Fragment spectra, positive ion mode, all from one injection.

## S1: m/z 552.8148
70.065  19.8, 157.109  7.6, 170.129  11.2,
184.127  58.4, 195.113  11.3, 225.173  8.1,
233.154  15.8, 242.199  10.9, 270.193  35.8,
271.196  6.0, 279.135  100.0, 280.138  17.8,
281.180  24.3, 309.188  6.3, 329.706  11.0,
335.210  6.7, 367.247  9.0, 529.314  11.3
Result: Fragments with one fitting formula: 70.065 C4H8N+. Often a marker: 70.065 (proline immonium); isomers are possible. Formula: undetermined. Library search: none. Retention 3.2 min.

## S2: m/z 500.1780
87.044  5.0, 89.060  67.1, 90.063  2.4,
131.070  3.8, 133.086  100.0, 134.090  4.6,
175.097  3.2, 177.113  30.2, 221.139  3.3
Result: Ranked ion formulas (unconfirmed): C22H30NO12+ (87% of fragment height). If right, neutral C22H26O12, [M+NH4]+. Under C22H30NO12+: main product ions: 89.060 C4H9O2+, 87.044 C4H7O2+. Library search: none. Retention 3.3 min.

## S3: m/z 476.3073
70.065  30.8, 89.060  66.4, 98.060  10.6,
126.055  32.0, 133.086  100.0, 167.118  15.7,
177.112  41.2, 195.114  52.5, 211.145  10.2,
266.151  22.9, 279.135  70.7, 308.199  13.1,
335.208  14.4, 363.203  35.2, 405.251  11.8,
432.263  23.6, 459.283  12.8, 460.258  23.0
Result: Tentative composition C20H46NO11+. Likely class: Organooxygen compounds. (p = 0.76). Retention 3.4 min.
Peak assignments: 89.060 C4H9O2+; 363.203 C17H31O8+ (loss of C3H15NO3)

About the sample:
Source: Homo sapiens
Acquired on: maXis
Material: saliva
Treatment: after tooth brushing
Extract: methanol
Time: time point 2
Project: SEED - Saliva Metabolomics
Keywords: SEED, Saliva
